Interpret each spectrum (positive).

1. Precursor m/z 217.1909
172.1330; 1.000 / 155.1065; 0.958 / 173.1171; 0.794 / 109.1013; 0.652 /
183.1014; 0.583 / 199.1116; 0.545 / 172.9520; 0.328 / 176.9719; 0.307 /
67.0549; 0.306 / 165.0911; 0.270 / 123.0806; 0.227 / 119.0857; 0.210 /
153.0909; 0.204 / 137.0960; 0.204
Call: Best ion formula, uncertain: C11H25N2O2+. Much of the strong signal is not assigned to this ion. It comes off at 148 s.

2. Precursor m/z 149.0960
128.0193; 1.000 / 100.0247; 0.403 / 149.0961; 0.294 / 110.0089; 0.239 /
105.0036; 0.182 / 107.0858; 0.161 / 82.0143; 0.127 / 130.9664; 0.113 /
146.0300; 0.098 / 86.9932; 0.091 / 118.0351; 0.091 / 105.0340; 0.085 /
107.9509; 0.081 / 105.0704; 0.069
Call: Best ion formula, uncertain: C10H13O+. Much of the strong signal is not assigned to this ion. It comes off at 143 s.

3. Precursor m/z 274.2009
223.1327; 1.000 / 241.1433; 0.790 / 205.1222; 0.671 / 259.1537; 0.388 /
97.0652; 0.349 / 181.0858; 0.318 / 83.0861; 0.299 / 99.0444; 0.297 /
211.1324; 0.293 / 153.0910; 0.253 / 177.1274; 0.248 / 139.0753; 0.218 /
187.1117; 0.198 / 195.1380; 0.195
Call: Best ion formula, uncertain: C14H28NO4+. This ion alone may not settle the call. Much of the strong signal is not assigned to this ion. It comes off at 150 s.

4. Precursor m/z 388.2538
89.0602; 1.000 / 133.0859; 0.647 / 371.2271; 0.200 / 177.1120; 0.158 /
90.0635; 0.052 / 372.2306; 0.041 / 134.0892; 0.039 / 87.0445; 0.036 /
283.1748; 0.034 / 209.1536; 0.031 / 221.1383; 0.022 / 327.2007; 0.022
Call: Likely Octaethylene glycol, OCCOCCOCCOCCOCCOCCOCCOCCO (C16H34O9, [M+NH4]+). Class: Organooxygen compounds. It comes off at 144 s.
Candidates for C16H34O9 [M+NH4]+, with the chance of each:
Octaethylene glycol, OCCOCCOCCOCCOCCOCCOCCOCCO, p=90%
none of these, p=10%
Peak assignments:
89.0602: C4H9O2+ from *CCOCCO
133.0859: C6H13O3+ from *CCOCCOCCO
177.1120: C8H17O4+ from *CCOCCOCCOCCO
371.2271: C16H35O9+ (NH3 lost)

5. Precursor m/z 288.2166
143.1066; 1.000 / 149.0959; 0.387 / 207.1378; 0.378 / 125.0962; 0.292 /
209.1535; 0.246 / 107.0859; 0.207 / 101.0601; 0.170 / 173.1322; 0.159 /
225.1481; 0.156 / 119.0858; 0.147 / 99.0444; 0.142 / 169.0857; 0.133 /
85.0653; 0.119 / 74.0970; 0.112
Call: C15H30NO4+; most likely C15H26O4 as [M+NH4]+. No structure assigned. It comes off at 148 s.
Peak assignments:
85.0653: C5H9O+
99.0444: C5H7O2+
101.0601: C5H9O2+
107.0859: C8H11+
119.0858: C9H11+
125.0962: C8H13O+
143.1066: C8H15O2+
149.0959: C10H13O+
173.1322: C13H17+
207.1378: C13H19O2+ (C2H11NO2 lost)
209.1535: C13H21O2+ (C2H9NO2 lost)
225.1481: C13H21O3+ (C2H9NO lost)

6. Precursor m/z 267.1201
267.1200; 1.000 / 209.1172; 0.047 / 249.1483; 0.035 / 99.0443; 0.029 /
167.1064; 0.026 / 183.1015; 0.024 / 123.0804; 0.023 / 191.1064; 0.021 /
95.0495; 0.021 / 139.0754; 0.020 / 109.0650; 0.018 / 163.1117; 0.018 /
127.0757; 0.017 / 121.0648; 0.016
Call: C12H20NaO5+; most likely C12H20O5 as [M+Na]+. No structure assigned. It comes off at 140 s.
Peak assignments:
95.0495: C6H7O+
99.0443: C5H7O2+
109.0650: C7H9O+
121.0648: C8H9O+
123.0804: C8H11O+
127.0757: C7H11O2+
139.0754: C8H11O2+
163.1117: C11H15O+
167.1064: C10H15O2+
183.1015: C10H15O3+ (C2H5NaO2 lost)
191.1064: C12H15O2+ (H5NaO3 lost)
209.1172: C12H17O3+ (H3NaO2 lost)
267.1200: C12H20NaO5+ precursor

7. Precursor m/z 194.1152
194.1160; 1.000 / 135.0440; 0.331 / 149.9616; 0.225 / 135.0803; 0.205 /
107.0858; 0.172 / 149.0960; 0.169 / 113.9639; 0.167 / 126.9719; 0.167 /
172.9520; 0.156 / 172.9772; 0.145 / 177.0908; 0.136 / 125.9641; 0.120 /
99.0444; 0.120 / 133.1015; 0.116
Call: Likely inorganic or metal-containing ion. This scan alone may not settle the call. It comes off at 141 s.

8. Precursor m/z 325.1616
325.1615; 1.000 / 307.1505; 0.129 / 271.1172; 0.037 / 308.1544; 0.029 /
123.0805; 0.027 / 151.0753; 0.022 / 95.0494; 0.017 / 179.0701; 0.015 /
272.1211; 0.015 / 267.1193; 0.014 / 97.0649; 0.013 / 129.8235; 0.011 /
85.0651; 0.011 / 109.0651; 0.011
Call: Best ion formula, uncertain: C15H26NaO6+. This scan alone may not settle the call. It comes off at 141 s.

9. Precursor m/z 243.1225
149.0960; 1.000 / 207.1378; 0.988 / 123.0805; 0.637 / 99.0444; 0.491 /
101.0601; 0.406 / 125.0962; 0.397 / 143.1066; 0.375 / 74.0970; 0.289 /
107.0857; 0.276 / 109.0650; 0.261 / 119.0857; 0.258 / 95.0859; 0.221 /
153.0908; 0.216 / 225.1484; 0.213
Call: C12H19O5+; most likely C12H18O5 as [M+H]+. No structure assigned. It comes off at 147 s.
Peak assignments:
95.0859: C7H11+
99.0444: C5H7O2+
101.0601: C5H9O2+
107.0857: C8H11+
109.0650: C7H9O+
119.0857: C9H11+
123.0805: C8H11O+
125.0962: C8H13O+
143.1066: C8H15O2+
149.0960: C10H13O+ (C2H6O4 lost)
153.0908: C9H13O2+ (C3H6O3 lost)

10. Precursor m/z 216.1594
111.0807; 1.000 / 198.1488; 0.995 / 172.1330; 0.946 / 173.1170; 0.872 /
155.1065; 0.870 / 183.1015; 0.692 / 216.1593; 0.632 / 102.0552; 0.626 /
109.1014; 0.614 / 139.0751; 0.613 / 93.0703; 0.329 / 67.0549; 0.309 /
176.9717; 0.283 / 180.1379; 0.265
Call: C11H22NO3+; most likely C11H21NO3 as [M+H]+. No structure assigned. It comes off at 139 s.
Peak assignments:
67.0549: C5H7+
93.0703: C7H9+
102.0552: C4H8NO2+
109.1014: C8H13+
111.0807: C7H11O+
139.0751: C8H11O2+ (C3H11NO lost)
155.1065: C9H15O2+ (C2H7NO lost)
172.1330: C9H18NO2+ (C2H4O lost)
173.1170: C9H17O3+ (C2H5N lost)
180.1379: C11H18NO+ (2 H2O lost)
198.1488: C11H20NO2+ (H2O lost)
216.1593: C11H22NO3+ precursor

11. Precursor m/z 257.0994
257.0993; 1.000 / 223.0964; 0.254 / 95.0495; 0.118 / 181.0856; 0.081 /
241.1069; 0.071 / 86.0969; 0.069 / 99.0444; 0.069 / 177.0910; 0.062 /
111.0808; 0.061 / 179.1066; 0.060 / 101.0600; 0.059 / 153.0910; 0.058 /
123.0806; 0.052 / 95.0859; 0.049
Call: Low-mass fragments fit 111.0808 C7H11O+, 101.0600 C5H9O2+, 99.0444 C5H7O2+, 95.0859 C7H11+, 95.0495 C6H7O+, 86.0969 C5H12N+. Possible markers: 86.0969 (leucine or isoleucine immonium). No formula scored well. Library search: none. It comes off at 131 s.

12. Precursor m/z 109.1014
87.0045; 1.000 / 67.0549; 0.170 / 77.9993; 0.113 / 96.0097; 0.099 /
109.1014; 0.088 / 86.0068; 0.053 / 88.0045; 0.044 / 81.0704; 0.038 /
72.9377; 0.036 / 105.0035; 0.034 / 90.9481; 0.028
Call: Composition C8H13+; not identified further. This scan alone may not settle the call. Much of the strong signal is not assigned to this ion. It comes off at 147 s.

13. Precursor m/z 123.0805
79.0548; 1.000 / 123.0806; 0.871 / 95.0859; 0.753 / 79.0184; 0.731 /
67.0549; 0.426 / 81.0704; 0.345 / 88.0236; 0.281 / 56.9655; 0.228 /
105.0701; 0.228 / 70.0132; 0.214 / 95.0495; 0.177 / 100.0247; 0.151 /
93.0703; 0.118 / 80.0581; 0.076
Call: C8H11O+; most likely C8H10O as [M+H]+. No structure assigned. It comes off at 146 s.
Peak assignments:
67.0549: C5H7+ (C3H4O lost)
79.0184: C5H3O+ (C3H8 lost)
79.0548: C6H7+ (C2H4O lost)
81.0704: C6H9+ (C2H2O lost)
93.0703: C7H9+ (CH2O lost)
95.0495: C6H7O+ (C2H4 lost)
95.0859: C7H11+ (CO lost)
105.0701: C8H9+ (H2O lost)
123.0806: C8H11O+ precursor

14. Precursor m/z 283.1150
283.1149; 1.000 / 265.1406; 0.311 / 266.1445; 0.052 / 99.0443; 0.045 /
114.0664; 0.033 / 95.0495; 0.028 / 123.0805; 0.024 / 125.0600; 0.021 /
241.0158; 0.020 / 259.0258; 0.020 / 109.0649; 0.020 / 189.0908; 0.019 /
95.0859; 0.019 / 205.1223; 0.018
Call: Composition C12H20NaO6+; not identified further. This ion alone may not settle the call. It comes off at 146 s.

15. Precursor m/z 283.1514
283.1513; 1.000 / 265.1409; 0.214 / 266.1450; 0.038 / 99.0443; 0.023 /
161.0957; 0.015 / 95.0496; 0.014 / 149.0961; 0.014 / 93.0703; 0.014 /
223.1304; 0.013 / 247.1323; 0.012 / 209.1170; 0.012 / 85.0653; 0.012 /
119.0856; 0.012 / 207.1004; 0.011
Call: C13H24NaO5+; most likely C13H24O5 as [M+Na]+. No structure assigned. It comes off at 143 s.
Peak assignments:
85.0653: C5H9O+
93.0703: C7H9+
95.0496: C6H7O+
99.0443: C5H7O2+
119.0856: C9H11+
149.0961: C10H13O+
161.0957: C11H13O+
207.1004: C10H16NaO3+ (C3H8O2 lost)
209.1170: C12H17O3+ (CH7NaO2 lost)
223.1304: C11H20NaO3+ (C2H4O2 lost)
265.1409: C13H22NaO4+ (H2O lost)
283.1513: C13H24NaO5+ precursor

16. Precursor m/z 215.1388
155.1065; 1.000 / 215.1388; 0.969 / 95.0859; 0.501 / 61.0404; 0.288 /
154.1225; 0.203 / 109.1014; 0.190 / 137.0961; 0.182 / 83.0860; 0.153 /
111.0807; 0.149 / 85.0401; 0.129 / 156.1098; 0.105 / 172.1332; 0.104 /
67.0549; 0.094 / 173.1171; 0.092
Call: Tentatively Dethiobiotin, CC1NC(=O)NC1CCCCCC(=O)O (C10H18N2O3, [M+H]+). It comes off at 150 s.
Candidates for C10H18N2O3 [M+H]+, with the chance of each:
Dethiobiotin, CC1NC(=O)NC1CCCCCC(=O)O, p=58%
none of these, p=42%
Peak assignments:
67.0549: C5H7+
83.0860: C6H11+
85.0401: C3H5N2O+
95.0859: C7H11+
109.1014: C8H13+
111.0807: C7H11O+
137.0961: C9H13O+ (CH6N2O2 lost)
154.1225: C9H16NO+ (CH3NO2 lost)
155.1065: C9H15O2+ (CH4N2O lost)
172.1332: C9H18NO2+ (HNCO lost)
173.1171: C9H17O3+ (CH2N2 lost)
215.1388: C10H19N2O3+ precursor

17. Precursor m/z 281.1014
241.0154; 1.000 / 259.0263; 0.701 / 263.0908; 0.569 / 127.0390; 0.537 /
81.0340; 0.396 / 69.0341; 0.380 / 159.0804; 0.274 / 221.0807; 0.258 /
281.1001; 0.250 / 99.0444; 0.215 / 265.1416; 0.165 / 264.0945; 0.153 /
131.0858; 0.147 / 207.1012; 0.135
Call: Composition C14H17O6+; not identified further. It comes off at 134 s.

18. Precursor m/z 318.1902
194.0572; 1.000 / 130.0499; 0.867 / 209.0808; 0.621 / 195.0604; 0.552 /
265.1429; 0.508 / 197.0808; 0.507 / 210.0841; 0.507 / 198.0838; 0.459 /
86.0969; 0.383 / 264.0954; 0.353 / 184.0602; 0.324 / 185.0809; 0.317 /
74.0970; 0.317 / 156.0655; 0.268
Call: Best ion formula, uncertain: C15H28NO6+. This scan alone may not settle the call. Much of the strong signal is not assigned to this ion. It comes off at 133 s.

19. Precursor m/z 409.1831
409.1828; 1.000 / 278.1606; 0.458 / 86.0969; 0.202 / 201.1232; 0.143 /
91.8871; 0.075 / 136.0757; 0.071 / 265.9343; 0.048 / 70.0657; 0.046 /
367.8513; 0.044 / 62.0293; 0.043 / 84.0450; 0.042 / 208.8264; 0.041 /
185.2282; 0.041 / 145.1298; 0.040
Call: Low-mass fragments fit 136.0757 C8H10NO+, 86.0969 C5H12N+, 84.0450 C4H6NO+, 70.0657 C4H8N+. Possible markers: 136.0757 (tyrosine immonium), 86.0969 (leucine or isoleucine immonium). No formula scored well. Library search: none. It comes off at 139 s.

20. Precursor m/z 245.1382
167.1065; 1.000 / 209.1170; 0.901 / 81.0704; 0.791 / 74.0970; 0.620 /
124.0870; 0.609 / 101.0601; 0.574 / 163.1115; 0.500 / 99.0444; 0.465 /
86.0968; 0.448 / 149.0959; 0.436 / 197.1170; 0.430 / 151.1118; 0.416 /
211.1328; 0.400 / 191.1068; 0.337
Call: Precursor loses 2 H2O to 209.1170, 3 H2O to 191.1068. Low-mass fragments fit 151.1118 C10H15O+, 124.0870 C6H10N3+, 101.0601 C5H9O2+, 99.0444 C5H7O2+, 86.0968 C5H12N+, 81.0704 C6H9+, 74.0970 C4H12N+. Possible markers: 86.0968 (leucine or isoleucine immonium). No formula scored well. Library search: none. It comes off at 140 s.

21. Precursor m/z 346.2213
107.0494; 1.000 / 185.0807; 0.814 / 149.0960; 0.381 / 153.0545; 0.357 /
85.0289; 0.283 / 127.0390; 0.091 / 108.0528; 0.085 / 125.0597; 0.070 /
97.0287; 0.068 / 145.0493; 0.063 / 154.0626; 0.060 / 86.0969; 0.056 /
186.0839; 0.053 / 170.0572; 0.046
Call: Low-mass fragments fit 149.0960 C10H13O+, 127.0390 C6H7O3+, 125.0597 C7H9O2+, 107.0494 C7H7O+, 97.0287 C5H5O2+, 86.0969 C5H12N+, 85.0289 C4H5O2+. Ranked ion formulas (unconfirmed): C17H32NO6+, score 0.21. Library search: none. It comes off at 132 s.

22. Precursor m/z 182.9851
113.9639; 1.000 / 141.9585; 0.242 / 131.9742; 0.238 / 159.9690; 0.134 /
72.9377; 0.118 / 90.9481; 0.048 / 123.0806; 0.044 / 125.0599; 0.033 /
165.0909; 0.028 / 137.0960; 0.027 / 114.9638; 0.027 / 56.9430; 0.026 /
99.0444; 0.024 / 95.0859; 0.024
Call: Likely inorganic or metal-containing ion. It comes off at 140 s.

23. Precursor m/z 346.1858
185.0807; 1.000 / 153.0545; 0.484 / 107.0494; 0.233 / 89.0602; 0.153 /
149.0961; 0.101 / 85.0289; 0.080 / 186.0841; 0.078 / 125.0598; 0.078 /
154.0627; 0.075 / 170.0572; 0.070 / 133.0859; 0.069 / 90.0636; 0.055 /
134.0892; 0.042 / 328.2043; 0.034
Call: [M+NH4]+ of C16H24O7; probably CC(O)CCc1ccc(OC2OC(CO)C(O)C(O)C2O)cc1 or a near isomer. It comes off at 133 s.
Candidates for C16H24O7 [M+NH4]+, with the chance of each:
Rhododendrin, CC(CCc1ccc(O)cc1)OC1OC(CO)C(O)C(O)C1O, p=30%
CC(O)CCc1ccc(OC2OC(CO)C(O)C(O)C2O)cc1, p=14%
none of these, p=56%
Peak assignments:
85.0289: C4H5O2+
89.0602: C4H9O2+
107.0494: C7H7O+
125.0598: C7H9O2+
133.0859: C6H13O3+
149.0961: C10H13O+
153.0545: C8H9O3+
185.0807: C9H13O4+

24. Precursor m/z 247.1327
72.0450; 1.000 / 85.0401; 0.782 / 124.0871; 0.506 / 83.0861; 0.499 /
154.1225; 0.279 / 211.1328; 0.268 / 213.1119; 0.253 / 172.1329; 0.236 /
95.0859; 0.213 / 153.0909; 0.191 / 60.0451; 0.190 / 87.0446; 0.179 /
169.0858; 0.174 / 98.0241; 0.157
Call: Best ion formula, uncertain: C15H19O3+. This scan alone may not settle the call. It comes off at 150 s.

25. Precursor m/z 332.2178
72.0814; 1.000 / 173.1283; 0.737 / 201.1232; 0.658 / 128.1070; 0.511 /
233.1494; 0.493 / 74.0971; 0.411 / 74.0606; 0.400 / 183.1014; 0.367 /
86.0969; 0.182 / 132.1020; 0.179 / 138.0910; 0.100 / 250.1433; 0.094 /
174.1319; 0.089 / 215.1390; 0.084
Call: C15H30N3O5+; most likely C15H29N3O5 as [M+H]+. No structure assigned. Class: Polypeptides. It comes off at 141 s.
Candidates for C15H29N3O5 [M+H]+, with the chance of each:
Val-Thr-Leu, CC(C)CC(NC(=O)C(NC(=O)C(N)C(C)C)C(C)O)C(=O)O, p=16%
Val-Thr-Ile, CCC(C)C(NC(=O)C(NC(=O)C(N)C(C)C)C(C)O)C(=O)O, p=6%
none of these, p=78%
Peak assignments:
72.0814: C4H10N+
74.0606: C3H8NO+
74.0971: C4H12N+
86.0969: C5H12N+
128.1070: C7H14NO+
132.1020: C6H14NO2+
138.0910: C8H12NO+
173.1283: C8H17N2O2+
183.1014: C10H15O3+
201.1232: C9H17N2O3+
215.1390: C10H19N2O3+
233.1494: C10H21N2O4+ (C5H9NO lost)
250.1433: C14H20NO3+ (CH10N2O2 lost)

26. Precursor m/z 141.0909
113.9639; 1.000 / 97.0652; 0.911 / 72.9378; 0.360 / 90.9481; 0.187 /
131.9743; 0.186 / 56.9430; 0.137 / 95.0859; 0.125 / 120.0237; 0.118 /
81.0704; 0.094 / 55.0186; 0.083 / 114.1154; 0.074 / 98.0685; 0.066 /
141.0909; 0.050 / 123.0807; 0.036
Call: Composition C8H13O2+; not identified further. Much of the strong signal is not assigned to this ion. It comes off at 133 s.

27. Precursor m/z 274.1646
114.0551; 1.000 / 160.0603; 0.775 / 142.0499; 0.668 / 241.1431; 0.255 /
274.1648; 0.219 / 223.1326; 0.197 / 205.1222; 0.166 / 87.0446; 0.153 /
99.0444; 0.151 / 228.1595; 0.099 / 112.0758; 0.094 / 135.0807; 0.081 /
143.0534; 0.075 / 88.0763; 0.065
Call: C13H24NO5+; most likely C13H23NO5 as [M+H]+. No structure assigned. It comes off at 147 s.
Peak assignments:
87.0446: C4H7O2+
88.0763: C4H10NO+
99.0444: C5H7O2+
112.0758: C6H10NO+
114.0551: C5H8NO2+
135.0807: C9H11O+
142.0499: C6H8NO3+
160.0603: C6H10NO4+
228.1595: C12H22NO3+ (CH2O2 lost)
274.1648: C13H24NO5+ precursor

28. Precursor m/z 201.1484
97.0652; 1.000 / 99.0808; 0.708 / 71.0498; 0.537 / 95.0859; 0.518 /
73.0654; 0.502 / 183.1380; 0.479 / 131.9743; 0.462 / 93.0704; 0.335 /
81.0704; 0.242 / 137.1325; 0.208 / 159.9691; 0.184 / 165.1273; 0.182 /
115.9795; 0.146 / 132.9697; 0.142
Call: Precursor loses H2O to 183.1380, 2 H2O to 165.1273, CH2O2 + H2O to 137.1325. Low-mass fragments fit 137.1325 C10H17+, 99.0808 C6H11O+, 97.0652 C6H9O+, 95.0859 C7H11+, 81.0704 C6H9+. No formula scored well. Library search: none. It comes off at 137 s.

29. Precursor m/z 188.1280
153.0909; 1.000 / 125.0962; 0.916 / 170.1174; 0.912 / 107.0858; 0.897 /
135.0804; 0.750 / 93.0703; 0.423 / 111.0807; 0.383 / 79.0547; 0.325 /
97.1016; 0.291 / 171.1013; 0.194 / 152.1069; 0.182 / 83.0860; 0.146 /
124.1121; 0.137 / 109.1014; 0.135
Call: Tentatively 9-amino-9-oxononanoic acid, NC(=O)CCCCCCCC(=O)O (C9H17NO3, [M+H]+). Class: Fatty Acyls. It comes off at 143 s.
Candidates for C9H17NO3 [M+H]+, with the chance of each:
9-amino-9-oxononanoic acid, NC(=O)CCCCCCCC(=O)O, p=50%
8-amino-7-oxononanoic acid, CC(N)C(=O)CCCCCC(=O)O, p=7%
8-amino-2-methyl-8-oxooctanoic acid, CC(CCCCCC(N)=O)C(=O)O, p=5%
none of these, p=38%
Peak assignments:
79.0547: C6H7+
83.0860: C6H11+
93.0703: C7H9+ (C2H9NO3 lost)
97.1016: C7H13+ (C2H5NO3 lost)
107.0858: C8H11+ (CH7NO3 lost)
109.1014: C8H13+ (CH5NO3 lost)
111.0807: C7H11O+ (C2H7NO2 lost)
124.1121: C8H14N+ (CH2O2 + H2O lost)
125.0962: C8H13O+ (CH5NO2 lost)
135.0804: C9H11O+ (2 H2O + NH3 lost)
152.1069: C9H14NO+ (2 H2O lost)
153.0909: C9H13O2+ (H2O + NH3 lost)
170.1174: C9H16NO2+ (H2O lost)
171.1013: C9H15O3+ (NH3 lost)

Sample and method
Organism or sample type: Homo sapiens
MS platform: Q Exactive
Study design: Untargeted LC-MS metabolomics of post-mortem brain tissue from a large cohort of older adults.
Sample metadata: material: brain tissue
Data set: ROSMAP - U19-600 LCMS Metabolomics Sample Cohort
